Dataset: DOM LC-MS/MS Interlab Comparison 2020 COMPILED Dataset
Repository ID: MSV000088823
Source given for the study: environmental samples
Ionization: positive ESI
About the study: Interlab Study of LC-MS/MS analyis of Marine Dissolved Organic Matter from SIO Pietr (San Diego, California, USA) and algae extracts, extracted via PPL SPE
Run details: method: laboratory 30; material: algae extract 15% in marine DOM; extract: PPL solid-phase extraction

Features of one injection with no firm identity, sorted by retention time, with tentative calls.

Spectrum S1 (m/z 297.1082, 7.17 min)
233.1158 (1000)
265.1421 (515)
205.1213 (453) "C13H17O2+ loss of H5KO3"
247.1319 (393)
219.1363 (357)
205.0849 (354)
177.0901 (339) "C11H13O2+ loss of C2H9KO3"
115.0383 (318) "C5H7O3+ loss of C8H15KO2"
187.1109 (315) "C13H15O+ loss of H7KO4"
191.1058 (289) "C12H15O2+ loss of CH7KO3"
237.1073 (244)
219.1007 (240)
159.1161 (234) "C12H15+ loss of CH7KO5"
145.1001 (229) "C11H13+ loss of C2H9KO5"
279.1592 (213)
135.0797 (204) "C9H11O+ loss of C4H11KO4"
159.0795 (202) "C11H11O+ loss of C2H11KO4"
107.0848 (199) "C8H11+ loss of C5H11KO5"
Call: Ion C13H22KO5+, likely [M+K]+ of C13H22O5; structure open. This ion alone may not settle the call. Estimated probability 0.80.

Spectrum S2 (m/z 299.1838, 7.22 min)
95.0486 (1000) "C6H7O+"
249.1471 (750) "C15H21O3+ loss of CH6O2"
155.1057 (620) "C9H15O2+ loss of C7H12O3"
231.1365 (591) "C15H19O2+ loss of CH8O3"
189.1263 (532) "C13H17O+ loss of C3H10O4"
207.1366 (350) "C13H19O2+ loss of C3H8O3"
97.0642 (288) "C6H9O+"
207.1003 (274)
113.0953 (263) "C7H13O+ loss of C9H14O4"
95.0849 (261) "C7H11+"
203.1420 (248) "C14H19O+ loss of C2H8O4"
111.0433 (243) "C6H7O2+ loss of C10H20O3"
189.0901 (226)
221.1517 (226) "C14H21O2+ loss of C2H6O3"
191.1056 (204)
133.1004 (198) "C10H13+ loss of C6H14O5"
161.0950 (194) "C11H13O+ loss of C5H14O4"
107.0850 (173) "C8H11+ loss of C8H16O5"
Call: Ion C16H27O5+, likely [M+H]+ of C16H26O5; structure open. Estimated probability 0.78.

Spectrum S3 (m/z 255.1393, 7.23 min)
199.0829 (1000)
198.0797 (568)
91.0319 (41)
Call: Ion formula probably C14H21O4+. The selected precursor is its M+2 isotope peak.

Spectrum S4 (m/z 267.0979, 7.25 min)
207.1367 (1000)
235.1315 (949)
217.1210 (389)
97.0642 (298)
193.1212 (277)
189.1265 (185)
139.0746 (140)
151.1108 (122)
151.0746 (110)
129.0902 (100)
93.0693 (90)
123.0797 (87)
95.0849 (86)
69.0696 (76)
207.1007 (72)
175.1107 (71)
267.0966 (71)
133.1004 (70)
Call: Fragments with one fitting formula: 151.0746 C9H11O2+, 139.0746 C8H11O2+, 133.1004 C10H13+, 129.0902 C7H13O2+, 123.0797 C8H11O+, 97.0642 C6H9O+, 95.0849 C7H11+, 93.0693 C7H9+, 69.0696 C5H9+. No confident formula. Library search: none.

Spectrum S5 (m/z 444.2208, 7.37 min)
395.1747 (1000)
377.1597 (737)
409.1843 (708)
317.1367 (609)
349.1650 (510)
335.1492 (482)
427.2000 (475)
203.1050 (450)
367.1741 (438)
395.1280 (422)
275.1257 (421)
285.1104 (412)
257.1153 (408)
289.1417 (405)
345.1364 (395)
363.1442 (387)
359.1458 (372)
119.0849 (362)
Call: The ion is C21H34NO9+. A better scan would help confirm this.

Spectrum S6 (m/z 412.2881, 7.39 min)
145.0851 (1000) "C7H13O3+"
73.0644 (817) "C4H9O+"
59.0490 (109) "C3H7O+"
87.0435 (84) "C4H7O2+"
363.1406 (72)
377.1971 (62)
345.1681 (61)
317.1365 (52)
363.1790 (46)
131.0695 (43) "C6H11O3+"
345.1308 (42)
317.1731 (41)
117.0903 (41) "C6H13O2+"
395.1631 (40)
335.1466 (39)
303.1206 (39)
257.1153 (34)
203.1264 (33)
Call: Ion formula probably C19H42NO8+. Estimated probability 0.53.

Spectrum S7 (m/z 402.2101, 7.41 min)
353.1590 (1000)
275.1271 (939) "C16H19O4+ loss of C3H13NO4"
307.1534 (845)
367.1743 (813)
335.1482 (774)
113.0591 (753) "C6H9O2+"
303.1219 (640) "C17H19O5+ loss of C2H13NO3"
317.1737 (594)
293.1378 (591)
215.1052 (527) "C14H15O2+ loss of C5H17NO6"
353.1208 (517)
233.1153 (508)
261.1104 (497)
247.1319 (490)
321.1325 (487)
159.0646 (436) "C7H11O4+"
107.0851 (410) "C8H11+"
325.1272 (406) "C16H21O7+ loss of C3H11NO"
Call: Ion C19H32NO8+, likely [M+NH4]+ of C19H28O8; structure open. Estimated probability 0.96.

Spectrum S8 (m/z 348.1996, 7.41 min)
185.1163 (1000) "C10H17O3+ loss of C6H13NO4"
149.0953 (816) "C10H13O+ loss of C6H17NO6"
171.1007 (816) "C9H15O3+ loss of C7H15NO4"
267.1206 (803) "C14H19O5+ loss of C2H11NO2"
199.1316 (743) "C11H19O3+ loss of C5H11NO4"
221.1159 (678) "C13H17O3+ loss of C3H13NO4"
189.0901 (657) "C12H13O2+ loss of C4H17NO5"
167.1055 (612) "C10H15O2+ loss of C6H15NO5"
195.1001 (593)
235.0945 (582) "C13H15O4+ loss of C3H15NO3"
97.0643 (571) "C6H9O+"
299.1475 (543) "C15H23O6+ loss of CH7NO"
111.0434 (530) "C6H7O2+"
153.0899 (513) "C9H13O2+ loss of C7H17NO5"
115.0384 (417) "C5H7O3+"
207.1002 (408)
249.1108 (391) "C14H17O4+ loss of C2H13NO3"
115.0746 (389) "C6H11O2+"
Call: Ion C16H30NO7+, likely [M+NH4]+ of C16H26O7; structure open. Estimated probability 0.84.

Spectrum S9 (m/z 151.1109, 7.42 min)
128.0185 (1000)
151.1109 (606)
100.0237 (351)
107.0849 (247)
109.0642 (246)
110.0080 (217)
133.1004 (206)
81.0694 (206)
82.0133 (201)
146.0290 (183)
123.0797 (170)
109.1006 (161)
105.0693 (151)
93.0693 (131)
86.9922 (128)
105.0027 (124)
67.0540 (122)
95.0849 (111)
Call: Ion C10H15O+, likely [M+H]+ of C10H14O; structure open.

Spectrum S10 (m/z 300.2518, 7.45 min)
186.1478 (1000) "C10H20NO2+ loss of C7H14O"
114.1270 (333) "C7H16N+ loss of C10H18O3"
154.1217 (266) "C9H16NO+ loss of C8H18O2"
300.2541 (69) "C17H34NO3+ (precursor)"
109.1005 (53) "C8H13+ loss of C9H21NO3"
222.1552 (37)
100.1115 (31)
265.1785 (30)
Call: Ion formula probably C17H34NO3+. Estimated probability 0.86.

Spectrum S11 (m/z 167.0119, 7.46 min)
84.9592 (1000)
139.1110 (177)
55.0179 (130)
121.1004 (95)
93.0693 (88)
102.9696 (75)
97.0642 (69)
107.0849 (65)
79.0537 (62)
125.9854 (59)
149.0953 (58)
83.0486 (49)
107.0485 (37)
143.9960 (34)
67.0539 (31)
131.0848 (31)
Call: Probably not a sample metabolite as such: calcium adduct ion, CaC5H7N2O2+. Estimated probability 0.76.

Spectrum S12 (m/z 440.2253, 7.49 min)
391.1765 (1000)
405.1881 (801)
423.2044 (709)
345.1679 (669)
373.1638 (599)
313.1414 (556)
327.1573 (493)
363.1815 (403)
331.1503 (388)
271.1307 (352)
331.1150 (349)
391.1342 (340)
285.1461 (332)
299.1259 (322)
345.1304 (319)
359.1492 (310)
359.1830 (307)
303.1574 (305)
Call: Ion C22H34NO8+, likely [M+NH4]+ of C22H30O8; structure open.

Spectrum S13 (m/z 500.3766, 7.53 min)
59.0491 (1000) "C3H7O+"
117.0903 (491) "C6H13O2+"
175.1319 (184) "C9H19O3+"
233.1734 (65) "C12H25O4+"
57.0335 (59) "C3H5O+"
115.0746 (51) "C6H11O2+"
99.0799 (38)
483.3513 (32)
Call: Likely PPG (8), CC(O)COC(C)COC(C)COC(C)COC(C)COC(C)COC(C)COC(C)CO (C24H50O9, [M+NH4]+). Estimated probability 0.72.
Possible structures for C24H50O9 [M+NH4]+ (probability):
PPG (8), CC(O)COC(C)COC(C)COC(C)COC(C)COC(C)COC(C)COC(C)CO, p=0.72
CC(O)COC(C)COC(C)COC(C)COCC(C)OCC(C)OCC(C)OCC(C)O, p=0.06
something else, p=0.22

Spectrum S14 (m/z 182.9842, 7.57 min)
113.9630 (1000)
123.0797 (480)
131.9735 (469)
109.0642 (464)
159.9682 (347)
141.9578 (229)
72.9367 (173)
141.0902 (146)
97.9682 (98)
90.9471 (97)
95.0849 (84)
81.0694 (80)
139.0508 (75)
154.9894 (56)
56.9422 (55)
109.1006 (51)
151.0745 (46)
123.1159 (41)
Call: Reads as inorganic or metal-containing ion. A better scan would help confirm this. Estimated probability 0.78.

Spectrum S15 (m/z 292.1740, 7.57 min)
101.0592 (1000) "C5H9O2+ loss of C8H17NO4"
115.0747 (234) "C6H11O2+ loss of C7H15NO4"
137.0590 (185) "C8H9O2+ loss of C5H17NO4"
59.0491 (68) "C3H7O+"
201.1110 (59) "C10H17O4+ loss of C3H9NO2"
169.0849 (57)
Call: Ion C13H26NO6+, likely [M+NH4]+ of C13H22O6; structure open. A better scan would help confirm this. Estimated probability 0.91.

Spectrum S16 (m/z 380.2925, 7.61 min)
380.2928 (1000) "C26H38NO+ (precursor)"
286.2149 (696) "C19H28NO+ loss of C7H10"
173.0799 (673)
147.1035 (537) "C10H13N+•"
363.1791 (130)
362.2822 (121) "C26H36N+ loss of H2O"
95.0849 (117) "C7H11+"
113.0590 (109)
345.1674 (102)
331.1526 (72)
141.0537 (71)
285.1471 (69)
146.0953 (69) "C10H12N+"
303.1574 (64)
93.0693 (61) "C7H9+"
317.1735 (61)
257.1523 (54)
71.0489 (42) "C4H7O+"
Call: Ion formula probably C26H38NO+. Estimated probability 0.58.

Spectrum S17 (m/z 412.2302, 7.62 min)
363.1407 (1000)
145.0853 (828) "C7H13O3+"
317.1368 (818) "C18H21O5+ loss of C3H13NO2"
317.1735 (817) "C19H25O4+ loss of C2H9NO3"
377.1969 (799)
380.2929 (796)
363.1790 (775) "C20H27O6+ loss of CH7NO"
345.1679 (702) "C20H25O5+ loss of CH9NO2"
73.0643 (683) "C4H9O+"
285.1467 (658) "C18H21O3+ loss of C3H13NO4"
395.2123 (585)
349.1992 (577) "C20H29O5+ loss of CH5NO2"
335.1463 (558) "C18H23O6+ loss of C3H11NO"
377.1487 (503)
303.1211 (486)
395.1596 (484)
285.1112 (451)
299.1624 (445) "C19H23O3+ loss of C2H11NO4"
Call: The ion is C21H34NO7+. Estimated probability 0.99.

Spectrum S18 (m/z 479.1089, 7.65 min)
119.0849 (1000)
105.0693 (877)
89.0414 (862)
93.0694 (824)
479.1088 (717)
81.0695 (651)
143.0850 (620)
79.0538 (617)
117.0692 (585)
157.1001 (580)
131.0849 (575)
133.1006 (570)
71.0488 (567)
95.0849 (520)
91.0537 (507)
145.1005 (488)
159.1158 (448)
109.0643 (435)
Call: Fragments with one fitting formula: 159.1158 C12H15+, 157.1001 C12H13+, 145.1005 C11H13+, 143.0850 C11H11+, 133.1006 C10H13+, 131.0849 C10H11+, 119.0849 C9H11+, 117.0692 C9H9+, 109.0643 C7H9O+, 105.0693 C8H9+, 95.0849 C7H11+, 93.0694 C7H9+, 91.0537 C7H7+, 81.0695 C6H9+, 79.0538 C6H7+, 71.0488 C4H7O+. Often a marker: 91.0537 (benzyl or tropylium); isomers are possible. Ranked ion formulas (unconfirmed): C21H23N2O9S+ 0.43. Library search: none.

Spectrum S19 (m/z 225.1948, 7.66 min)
147.1160 (1000) "C11H15+ loss of C2H10N2O"
193.1213 (675)
175.1107 (344)
197.1525 (240)
165.1264 (210) "C11H17O+ loss of C2H8N2"
180.1736 (155) "C12H22N+ loss of CH3NO"
131.0848 (152)
105.0693 (151) "C8H9+ loss of C5H16N2O"
119.0848 (103) "C9H11+ loss of C4H14N2O"
161.1315 (101) "C12H17+ loss of CH8N2O"
57.0335 (101) "C3H5O+ loss of C10H20N2"
121.1004 (99) "C9H13+ loss of C4H12N2O"
107.0849 (91) "C8H11+ loss of C5H14N2O"
125.0954 (87) "C8H13O+ loss of C5H12N2"
81.0694 (75) "C6H9+ loss of C7H16N2O"
95.0850 (68) "C7H11+ loss of C6H14N2O"
91.0537 (63) "C7H7+ loss of C6H18N2O"
93.0693 (51) "C7H9+ loss of C6H16N2O"
Call: The ion is C13H25N2O+. A better scan would help confirm this. Estimated probability 0.97.

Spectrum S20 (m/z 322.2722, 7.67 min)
322.2724 (1000) "C20H36NO2+ (precursor)"
69.0696 (973) "C5H9+"
254.2099 (786) "C15H28NO2+ loss of C5H8"
101.0592 (511) "C5H9O2+"
118.0855 (465) "C5H12NO2+"
184.1322 (419) "C10H18NO2+ loss of C10H18"
130.0856 (359) "C6H12NO2+ loss of C14H24"
252.1943 (347) "C15H26NO2+ loss of C5H10"
186.1478 (328) "C10H20NO2+ loss of C10H16"
198.1479 (173) "C11H20NO2+ loss of C9H16"
116.0699 (111) "C5H10NO2+"
287.1634 (75)
166.1585 (71) "C11H20N+ loss of C9H16O2"
305.1730 (63)
243.1563 (54)
98.0596 (47) "C5H8NO+"
84.0801 (45) "C5H10N+"
259.1688 (44)
Call: Ion C20H36NO2+, likely [M+H]+ of C20H35NO2; structure open. Estimated probability 0.87.

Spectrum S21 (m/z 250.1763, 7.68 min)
250.1763 (1000) "C13H25NNaO2+ (precursor)"
59.0491 (878) "C3H7O+ loss of C10H18NNaO"
60.0524 (275)
57.0699 (116) "C4H9+ loss of C9H16NNaO2"
58.0732 (53)
115.1110 (45) "C7H15O+ loss of C6H10NNaO"
116.1144 (45)
Call: Tentatively 13-aminotridec-8-enoic acid, NCCCCC=CCCCCCCC(=O)O or a related isomer (C13H25NO2, [M+Na]+). Likely class: Fatty Acyls. This ion alone may not settle the call. Estimated probability 0.62.

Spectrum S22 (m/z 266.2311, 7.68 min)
59.0491 (1000) "C3H7O+"
115.1111 (224) "C7H15O+ loss of C6H17NO3"
173.1526 (137) "C10H21O2+ loss of C3H11NO2"
57.0699 (117) "C4H9+"
249.2044 (81) "C13H29O4+ loss of NH3"
117.0902 (57) "C6H13O2+ loss of C7H19NO2"
249.1474 (46)
234.1174 (30)
Call: Tentatively Tri(propylene glycol) butyl ether, CCCCOCC(C)OCC(C)OCC(C)O or a related isomer (C13H28O4, [M+NH4]+). Likely class: Organooxygen compounds. Estimated probability 0.56.
Possible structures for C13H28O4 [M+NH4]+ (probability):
Tri(propylene glycol) butyl ether, CCCCOCC(C)OCC(C)OCC(C)O, p=0.37
3-[3-(3-butoxypropoxy)propoxy]propan-1-ol, CCCCOCCCOCCCOCCCO, p=0.14
something else, p=0.49

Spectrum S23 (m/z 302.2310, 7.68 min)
235.1319 (1000)
249.1836 (963) "C16H25O2+ loss of 2 H2O + NH3"
90.0544 (960)
253.1422 (916)
121.1006 (897) "C9H13+ loss of C7H19NO4"
203.1781 (897) "C15H23+ loss of CH9NO4"
107.0850 (804) "C8H11+ loss of C8H21NO4"
270.1682 (779)
267.1580 (732)
207.1367 (691) "C13H19O2+ loss of C3H13NO2"
151.0742 (686) "C9H11O2+ loss of C7H21NO2"
95.0851 (599) "C7H11+"
225.1464 (584) "C13H21O3+ loss of C3H11NO"
109.1005 (575) "C8H13+ loss of C8H19NO4"
81.0695 (568) "C6H9+"
125.0956 (521) "C8H13O+ loss of C8H19NO3"
203.1266 (511) "C10H19O4+ loss of C6H13N"
147.1158 (495) "C11H15+ loss of C5H17NO4"
Call: The ion is C16H32NO4+. A better scan would help confirm this. Estimated probability 0.96.

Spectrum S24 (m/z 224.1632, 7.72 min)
224.1629 (1000) "C13H22NO2+ (precursor)"
206.1528 (618) "C13H20NO+ loss of H2O"
165.0537 (218)
193.1214 (203) "C12H17O2+ loss of CH5N"
164.1052 (137) "C10H14NO+ loss of C3H8O"
93.0693 (131) "C7H9+ loss of C6H13NO2"
121.0641 (96) "C8H9O+ loss of C5H13NO"
165.0901 (76) "C10H13O2+ loss of C3H9N"
147.1160 (67) "C11H15+ loss of C2H7NO2"
197.1527 (58) "C12H21O2+ loss of HCN"
165.1264 (56) "C11H17O+ loss of C2H5NO"
79.0538 (54) "C6H7+ loss of C7H15NO2"
151.1107 (50) "C10H15O+ loss of C3H7NO"
58.0657 (44) "C3H8N+ loss of C10H14O2"
85.0643 (38) "C5H9O+ loss of C8H13NO"
107.0850 (37) "C8H11+ loss of C5H11NO2"
207.1368 (33) "C13H19O2+ loss of NH3"
60.0812 (32) "C3H10N+ loss of C10H12O2"
Call: Ion C13H22NO2+, likely [M+H]+ of C13H21NO2; structure open. Estimated probability 0.75.

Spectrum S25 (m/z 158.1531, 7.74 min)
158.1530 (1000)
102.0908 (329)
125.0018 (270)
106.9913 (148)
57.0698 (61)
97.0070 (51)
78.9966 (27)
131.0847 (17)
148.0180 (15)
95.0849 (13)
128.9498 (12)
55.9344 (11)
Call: Ion C9H20NO+, likely [M+H]+ of C9H19NO; structure open.
